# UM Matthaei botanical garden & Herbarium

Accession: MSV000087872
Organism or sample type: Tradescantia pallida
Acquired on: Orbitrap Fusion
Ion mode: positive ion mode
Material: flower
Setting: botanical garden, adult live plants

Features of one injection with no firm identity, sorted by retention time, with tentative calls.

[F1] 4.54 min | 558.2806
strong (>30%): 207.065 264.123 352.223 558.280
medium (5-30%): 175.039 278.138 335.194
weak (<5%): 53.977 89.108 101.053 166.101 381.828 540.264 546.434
[M+H]+ of C29H39N3O8; best candidate, uncertain: N(1),N(8)-bis(sinapoyl)-spermidine, COc1cc(C=CC(=O)NCCCCNCCCNC(=O)C=Cc2cc(OC)c(O)c(OC)c2)cc(OC)c1O. (p = 0.54).
Chance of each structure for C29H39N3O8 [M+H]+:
  N(1),N(8)-bis(sinapoyl)-spermidine, COc1cc(C=CC(=O)NCCCCNCCCNC(=O)C=Cc2cc(OC)c(O)c(OC)c2)cc(OC)c1O (54%)
  COc1cc(C=CC(=O)NCCCCN(CCCN)C(=O)C=Cc2cc(OC)c(O)c(OC)c2)cc(OC)c1O (11%)
  COc1cc(C=CC(=O)NCCCN(CCCCN)C(=O)C=Cc2cc(OC)c(O)c(OC)c2)cc(OC)c1O (9%)
  none of these (26%)
Peak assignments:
  m/z 89.108 C4H13N2+
  m/z 175.039 C10H7O3+
  m/z 207.065 C11H11O4+
  m/z 264.123 C14H18NO4+
  m/z 278.138 C15H20NO4+
  m/z 352.223 C18H30N3O4+
  m/z 558.280 C29H40N3O8+ (precursor)

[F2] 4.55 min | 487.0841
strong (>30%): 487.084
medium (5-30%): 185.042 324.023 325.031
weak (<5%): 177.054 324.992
[M+Na]+ of C21H20O12; a weak lead is Hyperoside, O=c1c(OC2OC(CO)C(O)C(O)C2O)c(-c2ccc(O)c(O)c2)oc2cc(O)cc(O)c12 or something close to it. (p = 0.65).
Chance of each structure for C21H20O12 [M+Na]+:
  Hyperoside, O=c1c(OC2OC(CO)C(O)C(O)C2O)c(-c2ccc(O)c(O)c2)oc2cc(O)cc(O)c12 (65%)
  Isoquercitroside, O=c1c(OC2OC(C(O)CO)C(O)C2O)c(-c2ccc(O)c(O)c2)oc2cc(O)cc(O)c12 (8%)
  none of these (27%)
Peak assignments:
  m/z 177.054 C10H9O3+
  m/z 185.042 C6H10NaO5+
  m/z 324.023 C15H9NaO7+•
  m/z 325.031 C15H10NaO7+
  m/z 487.084 C21H20NaO12+ (precursor)

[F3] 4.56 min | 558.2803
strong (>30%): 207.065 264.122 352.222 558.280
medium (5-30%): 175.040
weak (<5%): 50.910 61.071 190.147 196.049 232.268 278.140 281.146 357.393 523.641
[M+H]+ of C29H39N3O8; best candidate, uncertain: N(1),N(8)-bis(sinapoyl)-spermidine, COc1cc(C=CC(=O)NCCCCNCCCNC(=O)C=Cc2cc(OC)c(O)c(OC)c2)cc(OC)c1O. (p = 0.53).
Chance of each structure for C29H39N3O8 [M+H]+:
  N(1),N(8)-bis(sinapoyl)-spermidine, COc1cc(C=CC(=O)NCCCCNCCCNC(=O)C=Cc2cc(OC)c(O)c(OC)c2)cc(OC)c1O (53%)
  COc1cc(C=CC(=O)NCCCCN(CCCN)C(=O)C=Cc2cc(OC)c(O)c(OC)c2)cc(OC)c1O (11%)
  COc1cc(C=CC(=O)NCCCN(CCCCN)C(=O)C=Cc2cc(OC)c(O)c(OC)c2)cc(OC)c1O (9%)
  none of these (27%)
Peak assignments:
  m/z 175.040 C10H7O3+
  m/z 207.065 C11H11O4+
  m/z 264.122 C14H18NO4+
  m/z 352.222 C18H30N3O4+
  m/z 558.280 C29H40N3O8+ (precursor)

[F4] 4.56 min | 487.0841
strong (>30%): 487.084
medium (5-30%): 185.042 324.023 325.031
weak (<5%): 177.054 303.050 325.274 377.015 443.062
[M+Na]+ of C21H20O12; a weak lead is Hyperoside, O=c1c(OC2OC(CO)C(O)C(O)C2O)c(-c2ccc(O)c(O)c2)oc2cc(O)cc(O)c12 or something close to it. Likely class: Flavonoids. (p = 0.64).
Chance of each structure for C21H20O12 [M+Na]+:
  Hyperoside, O=c1c(OC2OC(CO)C(O)C(O)C2O)c(-c2ccc(O)c(O)c2)oc2cc(O)cc(O)c12 (64%)
  Isoquercitroside, O=c1c(OC2OC(C(O)CO)C(O)C2O)c(-c2ccc(O)c(O)c2)oc2cc(O)cc(O)c12 (8%)
  none of these (28%)
Peak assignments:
  m/z 177.054 C10H9O3+
  m/z 185.042 C6H10NaO5+
  m/z 324.023 C15H9NaO7+•
  m/z 325.031 C15H10NaO7+
  m/z 487.084 C21H20NaO12+ (precursor)

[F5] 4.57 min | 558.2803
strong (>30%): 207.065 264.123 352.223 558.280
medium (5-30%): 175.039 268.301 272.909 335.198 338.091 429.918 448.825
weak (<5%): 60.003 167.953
[M+H]+ of C29H39N3O8; best candidate, uncertain: N(1),N(8)-bis(sinapoyl)-spermidine, COc1cc(C=CC(=O)NCCCCNCCCNC(=O)C=Cc2cc(OC)c(O)c(OC)c2)cc(OC)c1O. (p = 0.53).
Chance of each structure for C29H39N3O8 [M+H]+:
  N(1),N(8)-bis(sinapoyl)-spermidine, COc1cc(C=CC(=O)NCCCCNCCCNC(=O)C=Cc2cc(OC)c(O)c(OC)c2)cc(OC)c1O (53%)
  COc1cc(C=CC(=O)NCCCCN(CCCN)C(=O)C=Cc2cc(OC)c(O)c(OC)c2)cc(OC)c1O (11%)
  COc1cc(C=CC(=O)NCCCN(CCCCN)C(=O)C=Cc2cc(OC)c(O)c(OC)c2)cc(OC)c1O (9%)
  none of these (27%)
Peak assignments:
  m/z 175.039 C10H7O3+
  m/z 207.065 C11H11O4+
  m/z 264.123 C14H18NO4+
  m/z 335.198 C18H27N2O4+
  m/z 338.091 C18H14N2O5+•
  m/z 352.223 C18H30N3O4+
  m/z 558.280 C29H40N3O8+ (precursor)

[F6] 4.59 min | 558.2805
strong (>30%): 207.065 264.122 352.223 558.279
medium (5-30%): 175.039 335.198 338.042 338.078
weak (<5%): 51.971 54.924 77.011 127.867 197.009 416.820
[M+H]+ of C29H39N3O8; best candidate, uncertain: N(1),N(8)-bis(sinapoyl)-spermidine, COc1cc(C=CC(=O)NCCCCNCCCNC(=O)C=Cc2cc(OC)c(O)c(OC)c2)cc(OC)c1O. (p = 0.52).
Chance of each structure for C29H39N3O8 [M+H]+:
  N(1),N(8)-bis(sinapoyl)-spermidine, COc1cc(C=CC(=O)NCCCCNCCCNC(=O)C=Cc2cc(OC)c(O)c(OC)c2)cc(OC)c1O (52%)
  COc1cc(C=CC(=O)NCCCCN(CCCN)C(=O)C=Cc2cc(OC)c(O)c(OC)c2)cc(OC)c1O (11%)
  COc1cc(C=CC(=O)NCCCN(CCCCN)C(=O)C=Cc2cc(OC)c(O)c(OC)c2)cc(OC)c1O (9%)
  none of these (28%)
Peak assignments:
  m/z 175.039 C10H7O3+
  m/z 197.009 C8H5O6+
  m/z 207.065 C11H11O4+
  m/z 264.122 C14H18NO4+
  m/z 335.198 C18H27N2O4+
  m/z 338.078 C19H14O6+•
  m/z 352.223 C18H30N3O4+
  m/z 558.279 C29H40N3O8+ (precursor)

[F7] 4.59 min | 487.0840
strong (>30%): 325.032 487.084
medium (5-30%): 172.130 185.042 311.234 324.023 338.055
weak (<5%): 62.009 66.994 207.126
[M+Na]+ of C21H20O12; a weak lead is Hyperoside, O=c1c(OC2OC(CO)C(O)C(O)C2O)c(-c2ccc(O)c(O)c2)oc2cc(O)cc(O)c12 or something close to it. (p = 0.60).
Chance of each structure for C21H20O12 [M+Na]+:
  Hyperoside, O=c1c(OC2OC(CO)C(O)C(O)C2O)c(-c2ccc(O)c(O)c2)oc2cc(O)cc(O)c12 (60%)
  Isoquercitroside, O=c1c(OC2OC(C(O)CO)C(O)C2O)c(-c2ccc(O)c(O)c2)oc2cc(O)cc(O)c12 (8%)
  none of these (32%)
Peak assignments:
  m/z 185.042 C6H10NaO5+
  m/z 324.023 C15H9NaO7+•
  m/z 325.032 C15H10NaO7+
  m/z 487.084 C21H20NaO12+ (precursor)

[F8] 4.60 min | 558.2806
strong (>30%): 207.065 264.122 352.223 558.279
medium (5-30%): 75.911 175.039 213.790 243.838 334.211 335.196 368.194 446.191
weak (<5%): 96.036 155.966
[M+H]+ of C29H39N3O8; best candidate, uncertain: N(1),N(8)-bis(sinapoyl)-spermidine, COc1cc(C=CC(=O)NCCCCNCCCNC(=O)C=Cc2cc(OC)c(O)c(OC)c2)cc(OC)c1O. (p = 0.53).
Chance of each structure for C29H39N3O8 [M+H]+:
  N(1),N(8)-bis(sinapoyl)-spermidine, COc1cc(C=CC(=O)NCCCCNCCCNC(=O)C=Cc2cc(OC)c(O)c(OC)c2)cc(OC)c1O (53%)
  COc1cc(C=CC(=O)NCCCCN(CCCN)C(=O)C=Cc2cc(OC)c(O)c(OC)c2)cc(OC)c1O (11%)
  COc1cc(C=CC(=O)NCCCN(CCCCN)C(=O)C=Cc2cc(OC)c(O)c(OC)c2)cc(OC)c1O (9%)
  none of these (27%)
Peak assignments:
  m/z 175.039 C10H7O3+
  m/z 207.065 C11H11O4+
  m/z 264.122 C14H18NO4+
  m/z 335.196 C18H27N2O4+
  m/z 352.223 C18H30N3O4+
  m/z 446.191 C22H28N3O7+
  m/z 558.279 C29H40N3O8+ (precursor)

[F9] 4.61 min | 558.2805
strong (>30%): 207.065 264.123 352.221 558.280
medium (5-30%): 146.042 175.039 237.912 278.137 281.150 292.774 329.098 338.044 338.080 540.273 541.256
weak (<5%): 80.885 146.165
[M+H]+ of C29H39N3O8; best candidate, uncertain: N(1),N(8)-bis(sinapoyl)-spermidine, COc1cc(C=CC(=O)NCCCCNCCCNC(=O)C=Cc2cc(OC)c(O)c(OC)c2)cc(OC)c1O. (p = 0.53).
Chance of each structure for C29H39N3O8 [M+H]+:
  N(1),N(8)-bis(sinapoyl)-spermidine, COc1cc(C=CC(=O)NCCCCNCCCNC(=O)C=Cc2cc(OC)c(O)c(OC)c2)cc(OC)c1O (53%)
  COc1cc(C=CC(=O)NCCCCN(CCCN)C(=O)C=Cc2cc(OC)c(O)c(OC)c2)cc(OC)c1O (11%)
  COc1cc(C=CC(=O)NCCCN(CCCCN)C(=O)C=Cc2cc(OC)c(O)c(OC)c2)cc(OC)c1O (9%)
  none of these (27%)
Peak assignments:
  m/z 146.165 C7H20N3+
  m/z 175.039 C10H7O3+
  m/z 207.065 C11H11O4+
  m/z 264.123 C14H18NO4+
  m/z 281.150 C14H21N2O4+
  m/z 329.098 C13H17N2O8+
  m/z 338.080 C19H14O6+•
  m/z 540.273 C29H38N3O7+ loss of H2O
  m/z 541.256 C29H37N2O8+ loss of NH3
  m/z 558.280 C29H40N3O8+ (precursor)

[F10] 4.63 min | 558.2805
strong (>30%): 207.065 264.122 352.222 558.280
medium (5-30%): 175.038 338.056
[M+H]+ of C29H39N3O8; best candidate, uncertain: N(1),N(8)-bis(sinapoyl)-spermidine, COc1cc(C=CC(=O)NCCCCNCCCNC(=O)C=Cc2cc(OC)c(O)c(OC)c2)cc(OC)c1O. (p = 0.53).
Chance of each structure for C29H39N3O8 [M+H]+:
  N(1),N(8)-bis(sinapoyl)-spermidine, COc1cc(C=CC(=O)NCCCCNCCCNC(=O)C=Cc2cc(OC)c(O)c(OC)c2)cc(OC)c1O (53%)
  COc1cc(C=CC(=O)NCCCCN(CCCN)C(=O)C=Cc2cc(OC)c(O)c(OC)c2)cc(OC)c1O (11%)
  COc1cc(C=CC(=O)NCCCN(CCCCN)C(=O)C=Cc2cc(OC)c(O)c(OC)c2)cc(OC)c1O (9%)
  none of these (27%)
Peak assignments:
  m/z 175.038 C10H7O3+
  m/z 207.065 C11H11O4+
  m/z 352.222 C18H30N3O4+
  m/z 558.280 C29H40N3O8+ (precursor)

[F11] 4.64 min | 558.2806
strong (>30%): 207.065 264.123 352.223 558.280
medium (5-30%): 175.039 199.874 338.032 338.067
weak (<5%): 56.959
[M+H]+ of C29H39N3O8; best candidate, uncertain: N(1),N(8)-bis(sinapoyl)-spermidine, COc1cc(C=CC(=O)NCCCCNCCCNC(=O)C=Cc2cc(OC)c(O)c(OC)c2)cc(OC)c1O. (p = 0.52).
Chance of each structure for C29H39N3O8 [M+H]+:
  N(1),N(8)-bis(sinapoyl)-spermidine, COc1cc(C=CC(=O)NCCCCNCCCNC(=O)C=Cc2cc(OC)c(O)c(OC)c2)cc(OC)c1O (52%)
  COc1cc(C=CC(=O)NCCCCN(CCCN)C(=O)C=Cc2cc(OC)c(O)c(OC)c2)cc(OC)c1O (11%)
  COc1cc(C=CC(=O)NCCCN(CCCCN)C(=O)C=Cc2cc(OC)c(O)c(OC)c2)cc(OC)c1O (9%)
  none of these (28%)
Peak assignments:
  m/z 175.039 C10H7O3+
  m/z 207.065 C11H11O4+
  m/z 264.123 C14H18NO4+
  m/z 352.223 C18H30N3O4+
  m/z 558.280 C29H40N3O8+ (precursor)

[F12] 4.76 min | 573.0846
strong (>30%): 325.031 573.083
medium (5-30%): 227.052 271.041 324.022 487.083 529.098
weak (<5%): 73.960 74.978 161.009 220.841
[M+Na]+ of C24H22O15; a weak lead is Quercetin 3-O-malonylglucoside, O=C(O)CC(=O)OCC1OC(Oc2c(-c3ccc(O)c(O)c3)oc3cc(O)cc(O)c3c2=O)C(O)C(O)C1O or something close to it. Likely class: Flavonoids. (p = 0.55).
Chance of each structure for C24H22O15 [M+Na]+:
  Quercetin 3-O-malonylglucoside, O=C(O)CC(=O)OCC1OC(Oc2c(-c3ccc(O)c(O)c3)oc3cc(O)cc(O)c3c2=O)C(O)C(O)C1O (55%)
  O=C(O)CC(=O)OC1C(O)C(CO)OC(Oc2c(-c3ccc(O)c(O)c3)oc3cc(O)cc(O)c3c2=O)C1O (7%)
  O=C(O)CC(=O)OC1C(Oc2c(-c3ccc(O)c(O)c3)oc3cc(O)cc(O)c3c2=O)OC(CO)C(O)C1O (5%)
  none of these (33%)
Peak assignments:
  m/z 161.009 C5H5O6+
  m/z 227.052 C8H12NaO6+
  m/z 325.031 C15H10NaO7+
  m/z 487.083 C21H20NaO12+ loss of C3H2O3
  m/z 529.098 C23H22NaO13+ loss of CO2
  m/z 573.083 C24H22NaO15+ (precursor)

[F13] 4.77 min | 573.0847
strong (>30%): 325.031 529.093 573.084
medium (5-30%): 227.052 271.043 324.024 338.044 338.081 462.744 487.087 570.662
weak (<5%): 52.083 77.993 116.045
[M+Na]+ of C24H22O15; a weak lead is Quercetin 3-O-malonylglucoside, O=C(O)CC(=O)OCC1OC(Oc2c(-c3ccc(O)c(O)c3)oc3cc(O)cc(O)c3c2=O)C(O)C(O)C1O or something close to it. Likely class: Flavonoids. (p = 0.54).
Chance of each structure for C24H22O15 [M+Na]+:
  Quercetin 3-O-malonylglucoside, O=C(O)CC(=O)OCC1OC(Oc2c(-c3ccc(O)c(O)c3)oc3cc(O)cc(O)c3c2=O)C(O)C(O)C1O (54%)
  O=C(O)CC(=O)OC1C(O)C(CO)OC(Oc2c(-c3ccc(O)c(O)c3)oc3cc(O)cc(O)c3c2=O)C1O (7%)
  O=C(O)CC(=O)OC1C(Oc2c(-c3ccc(O)c(O)c3)oc3cc(O)cc(O)c3c2=O)OC(CO)C(O)C1O (5%)
  none of these (34%)
Peak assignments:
  m/z 227.052 C8H12NaO6+
  m/z 271.043 C9H12NaO8+
  m/z 324.024 C15H9NaO7+•
  m/z 325.031 C15H10NaO7+
  m/z 338.044 C18H10O7+•
  m/z 529.093 C23H22NaO13+ loss of CO2
  m/z 573.084 C24H22NaO15+ (precursor)

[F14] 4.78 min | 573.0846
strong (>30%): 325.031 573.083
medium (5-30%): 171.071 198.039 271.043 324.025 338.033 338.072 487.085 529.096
[M+Na]+ of C24H22O15; a weak lead is Quercetin 3-O-malonylglucoside, O=C(O)CC(=O)OCC1OC(Oc2c(-c3ccc(O)c(O)c3)oc3cc(O)cc(O)c3c2=O)C(O)C(O)C1O or something close to it. (p = 0.53).
Chance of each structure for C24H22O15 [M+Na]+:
  Quercetin 3-O-malonylglucoside, O=C(O)CC(=O)OCC1OC(Oc2c(-c3ccc(O)c(O)c3)oc3cc(O)cc(O)c3c2=O)C(O)C(O)C1O (53%)
  O=C(O)CC(=O)OC1C(O)C(CO)OC(Oc2c(-c3ccc(O)c(O)c3)oc3cc(O)cc(O)c3c2=O)C1O (7%)
  O=C(O)CC(=O)OC1C(Oc2c(-c3ccc(O)c(O)c3)oc3cc(O)cc(O)c3c2=O)OC(CO)C(O)C1O (5%)
  none of these (35%)
Peak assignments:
  m/z 271.043 C9H12NaO8+
  m/z 325.031 C15H10NaO7+
  m/z 487.085 C21H20NaO12+ loss of C3H2O3
  m/z 529.096 C23H22NaO13+ loss of CO2
  m/z 573.083 C24H22NaO15+ (precursor)

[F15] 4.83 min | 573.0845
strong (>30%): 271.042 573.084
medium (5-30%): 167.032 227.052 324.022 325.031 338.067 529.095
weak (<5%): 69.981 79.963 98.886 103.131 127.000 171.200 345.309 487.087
[M+Na]+ of C24H22O15; a weak lead is Quercetin 3-O-malonylglucoside, O=C(O)CC(=O)OCC1OC(Oc2c(-c3ccc(O)c(O)c3)oc3cc(O)cc(O)c3c2=O)C(O)C(O)C1O or something close to it. (p = 0.54).
Chance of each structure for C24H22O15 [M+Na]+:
  Quercetin 3-O-malonylglucoside, O=C(O)CC(=O)OCC1OC(Oc2c(-c3ccc(O)c(O)c3)oc3cc(O)cc(O)c3c2=O)C(O)C(O)C1O (54%)
  O=C(O)CC(=O)OC1C(O)C(CO)OC(Oc2c(-c3ccc(O)c(O)c3)oc3cc(O)cc(O)c3c2=O)C1O (7%)
  O=C(O)CC(=O)OC1C(Oc2c(-c3ccc(O)c(O)c3)oc3cc(O)cc(O)c3c2=O)OC(CO)C(O)C1O (5%)
  none of these (34%)
Peak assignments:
  m/z 127.000 C3H4NaO4+
  m/z 167.032 C6H8NaO4+
  m/z 227.052 C8H12NaO6+
  m/z 271.042 C9H12NaO8+
  m/z 325.031 C15H10NaO7+
  m/z 529.095 C23H22NaO13+ loss of CO2
  m/z 573.084 C24H22NaO15+ (precursor)

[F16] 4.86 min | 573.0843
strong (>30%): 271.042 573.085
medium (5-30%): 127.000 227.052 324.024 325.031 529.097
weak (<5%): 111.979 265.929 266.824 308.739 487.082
[M+Na]+ of C24H22O15; a weak lead is Quercetin 3-O-malonylglucoside, O=C(O)CC(=O)OCC1OC(Oc2c(-c3ccc(O)c(O)c3)oc3cc(O)cc(O)c3c2=O)C(O)C(O)C1O or something close to it. (p = 0.54).
Chance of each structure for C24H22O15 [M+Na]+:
  Quercetin 3-O-malonylglucoside, O=C(O)CC(=O)OCC1OC(Oc2c(-c3ccc(O)c(O)c3)oc3cc(O)cc(O)c3c2=O)C(O)C(O)C1O (54%)
  O=C(O)CC(=O)OC1C(O)C(CO)OC(Oc2c(-c3ccc(O)c(O)c3)oc3cc(O)cc(O)c3c2=O)C1O (7%)
  O=C(O)CC(=O)OC1C(Oc2c(-c3ccc(O)c(O)c3)oc3cc(O)cc(O)c3c2=O)OC(CO)C(O)C1O (5%)
  none of these (34%)
Peak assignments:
  m/z 127.000 C3H4NaO4+
  m/z 227.052 C8H12NaO6+
  m/z 271.042 C9H12NaO8+
  m/z 324.024 C15H9NaO7+•
  m/z 325.031 C15H10NaO7+
  m/z 529.097 C23H22NaO13+ loss of CO2
  m/z 573.085 C24H22NaO15+ (precursor)

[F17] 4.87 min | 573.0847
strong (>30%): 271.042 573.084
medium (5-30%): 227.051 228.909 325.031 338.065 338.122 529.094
[M+Na]+ of C24H22O15; a weak lead is Quercetin 3-O-malonylglucoside, O=C(O)CC(=O)OCC1OC(Oc2c(-c3ccc(O)c(O)c3)oc3cc(O)cc(O)c3c2=O)C(O)C(O)C1O or something close to it. (p = 0.53).
Chance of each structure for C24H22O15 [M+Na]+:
  Quercetin 3-O-malonylglucoside, O=C(O)CC(=O)OCC1OC(Oc2c(-c3ccc(O)c(O)c3)oc3cc(O)cc(O)c3c2=O)C(O)C(O)C1O (53%)
  O=C(O)CC(=O)OC1C(O)C(CO)OC(Oc2c(-c3ccc(O)c(O)c3)oc3cc(O)cc(O)c3c2=O)C1O (7%)
  O=C(O)CC(=O)OC1C(Oc2c(-c3ccc(O)c(O)c3)oc3cc(O)cc(O)c3c2=O)OC(CO)C(O)C1O (5%)
  none of these (35%)
Peak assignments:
  m/z 271.042 C9H12NaO8+
  m/z 325.031 C15H10NaO7+
  m/z 529.094 C23H22NaO13+ loss of CO2
  m/z 573.084 C24H22NaO15+ (precursor)

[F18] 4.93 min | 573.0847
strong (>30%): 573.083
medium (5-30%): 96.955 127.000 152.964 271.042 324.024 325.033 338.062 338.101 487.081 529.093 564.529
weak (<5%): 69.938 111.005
[M+Na]+ of C24H22O15; probably Quercetin 3-O-malonylglucoside, O=C(O)CC(=O)OCC1OC(Oc2c(-c3ccc(O)c(O)c3)oc3cc(O)cc(O)c3c2=O)C(O)C(O)C1O or a near isomer. Likely class: Flavonoids. (p = 0.89).
Chance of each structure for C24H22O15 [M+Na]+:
  Quercetin 3-O-malonylglucoside, O=C(O)CC(=O)OCC1OC(Oc2c(-c3ccc(O)c(O)c3)oc3cc(O)cc(O)c3c2=O)C(O)C(O)C1O (34%)
  O=C(O)CC(=O)OC1C(O)C(CO)OC(Oc2c(-c3ccc(O)c(O)c3)oc3cc(O)cc(O)c3c2=O)C1O (7%)
  none of these (59%)
Peak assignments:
  m/z 111.005 C3H4NaO3+
  m/z 127.000 C3H4NaO4+
  m/z 271.042 C9H12NaO8+
  m/z 324.024 C15H9NaO7+•
  m/z 325.033 C15H10NaO7+
  m/z 338.062 C13H15NaO9+•
  m/z 338.101 C16H18O8+•
  m/z 573.083 C24H22NaO15+ (precursor)

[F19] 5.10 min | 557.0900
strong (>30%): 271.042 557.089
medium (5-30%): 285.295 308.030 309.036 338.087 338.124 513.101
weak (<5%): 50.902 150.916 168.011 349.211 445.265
Likely formula C24H22O14 ([M+Na]+, ion C24H22NaO14+). (p = 0.75).
Chance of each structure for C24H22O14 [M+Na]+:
  UNII-Y21Y84KXUM, O=C(O)CC(=O)OCC1OC(Oc2c(-c3ccc(O)cc3)oc3cc(O)cc(O)c3c2=O)C(O)C(O)C1O (10%)
  O=C1C=CC(O)(c2coc3cc(OC4OC(COC(=O)CC(=O)O)C(O)C(O)C4O)cc(O)c3c2=O)C=C1 (5%)
  none of these (85%)
Peak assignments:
  m/z 271.042 C9H12NaO8+
  m/z 308.030 C15H9NaO6+•
  m/z 309.036 C15H10NaO6+
  m/z 513.101 C23H22NaO12+ loss of CO2
  m/z 557.089 C24H22NaO14+ (precursor)

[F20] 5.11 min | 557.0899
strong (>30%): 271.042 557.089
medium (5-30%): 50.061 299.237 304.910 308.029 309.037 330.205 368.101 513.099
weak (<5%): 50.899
Likely formula C24H22O14 ([M+Na]+, ion C24H22NaO14+). (p = 0.72).
Chance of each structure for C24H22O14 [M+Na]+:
  UNII-Y21Y84KXUM, O=C(O)CC(=O)OCC1OC(Oc2c(-c3ccc(O)cc3)oc3cc(O)cc(O)c3c2=O)C(O)C(O)C1O (13%)
  O=C1C=CC(O)(c2coc3cc(OC4OC(COC(=O)CC(=O)O)C(O)C(O)C4O)cc(O)c3c2=O)C=C1 (9%)
  O=C(O)CC(=O)OCC1OC(Oc2c(-c3ccccc3)oc3cc(O)c(O)c(O)c3c2=O)C(O)C(O)C1O (in silico) (4%)
  none of these (74%)
Peak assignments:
  m/z 271.042 C9H12NaO8+
  m/z 308.029 C15H9NaO6+•
  m/z 309.037 C15H10NaO6+
  m/z 513.099 C23H22NaO12+ loss of CO2
  m/z 557.089 C24H22NaO14+ (precursor)

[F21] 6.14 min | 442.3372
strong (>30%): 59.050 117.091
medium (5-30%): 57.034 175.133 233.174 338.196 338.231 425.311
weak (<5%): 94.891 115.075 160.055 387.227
Likely PPG (7), CC(O)COC(C)COC(C)COC(C)COC(C)COC(C)COC(C)CO (C21H44O8, [M+NH4]+). (p = 0.85).
Chance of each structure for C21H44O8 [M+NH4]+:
  PPG (7), CC(O)COC(C)COC(C)COC(C)COC(C)COC(C)COC(C)CO (85%)
  CC(O)COCC(C)OCC(C)OCC(C)OCC(C)OCC(C)OCC(C)O (3%)
  none of these (12%)
Peak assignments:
  m/z 57.034 C3H5O+
  m/z 59.050 C3H7O+
  m/z 117.091 C6H13O2+
  m/z 175.133 C9H19O3+
  m/z 233.174 C12H25O4+
  m/z 425.311 C21H45O8+ loss of NH3

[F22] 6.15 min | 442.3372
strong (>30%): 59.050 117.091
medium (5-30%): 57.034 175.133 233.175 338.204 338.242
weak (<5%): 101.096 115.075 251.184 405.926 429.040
Likely PPG (7), CC(O)COC(C)COC(C)COC(C)COC(C)COC(C)COC(C)CO (C21H44O8, [M+NH4]+). Likely class: Organooxygen compounds. (p = 0.86).
Chance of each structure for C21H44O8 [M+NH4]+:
  PPG (7), CC(O)COC(C)COC(C)COC(C)COC(C)COC(C)COC(C)CO (86%)
  CC(O)COCC(C)OCC(C)OCC(C)OCC(C)OCC(C)OCC(C)O (3%)
  none of these (11%)
Peak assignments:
  m/z 57.034 C3H5O+
  m/z 59.050 C3H7O+
  m/z 115.075 C6H11O2+
  m/z 117.091 C6H13O2+
  m/z 175.133 C9H19O3+
  m/z 233.175 C12H25O4+

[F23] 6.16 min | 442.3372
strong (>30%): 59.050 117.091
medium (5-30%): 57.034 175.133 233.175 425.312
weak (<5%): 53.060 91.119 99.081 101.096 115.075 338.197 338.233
Likely PPG (7), CC(O)COC(C)COC(C)COC(C)COC(C)COC(C)COC(C)CO (C21H44O8, [M+NH4]+). (p = 0.86).
Chance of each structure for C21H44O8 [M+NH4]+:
  PPG (7), CC(O)COC(C)COC(C)COC(C)COC(C)COC(C)COC(C)CO (86%)
  CC(O)COCC(C)OCC(C)OCC(C)OCC(C)OCC(C)OCC(C)O (3%)
  none of these (11%)
Peak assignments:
  m/z 57.034 C3H5O+
  m/z 59.050 C3H7O+
  m/z 117.091 C6H13O2+
  m/z 175.133 C9H19O3+
  m/z 233.175 C12H25O4+
  m/z 425.312 C21H45O8+ loss of NH3

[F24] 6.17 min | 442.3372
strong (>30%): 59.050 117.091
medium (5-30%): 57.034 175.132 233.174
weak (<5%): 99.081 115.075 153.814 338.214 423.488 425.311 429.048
Likely PPG (7), CC(O)COC(C)COC(C)COC(C)COC(C)COC(C)COC(C)CO (C21H44O8, [M+NH4]+). (p = 0.86).
Chance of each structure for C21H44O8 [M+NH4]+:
  PPG (7), CC(O)COC(C)COC(C)COC(C)COC(C)COC(C)COC(C)CO (86%)
  CC(O)COCC(C)OCC(C)OCC(C)OCC(C)OCC(C)OCC(C)O (3%)
  none of these (11%)
Peak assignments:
  m/z 57.034 C3H5O+
  m/z 59.050 C3H7O+
  m/z 99.081 C6H11O+
  m/z 115.075 C6H11O2+
  m/z 117.091 C6H13O2+
  m/z 175.132 C9H19O3+
  m/z 233.174 C12H25O4+
  m/z 425.311 C21H45O8+ loss of NH3

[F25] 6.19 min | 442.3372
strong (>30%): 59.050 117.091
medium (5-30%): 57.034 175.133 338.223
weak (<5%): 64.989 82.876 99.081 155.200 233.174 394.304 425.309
Likely PPG (7), CC(O)COC(C)COC(C)COC(C)COC(C)COC(C)COC(C)CO (C21H44O8, [M+NH4]+). Likely class: Organooxygen compounds. (p = 0.86).
Chance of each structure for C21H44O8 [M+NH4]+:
  PPG (7), CC(O)COC(C)COC(C)COC(C)COC(C)COC(C)COC(C)CO (86%)
  CC(O)COCC(C)OCC(C)OCC(C)OCC(C)OCC(C)OCC(C)O (3%)
  none of these (11%)
Peak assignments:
  m/z 57.034 C3H5O+
  m/z 59.050 C3H7O+
  m/z 99.081 C6H11O+
  m/z 117.091 C6H13O2+
  m/z 175.133 C9H19O3+
  m/z 233.174 C12H25O4+
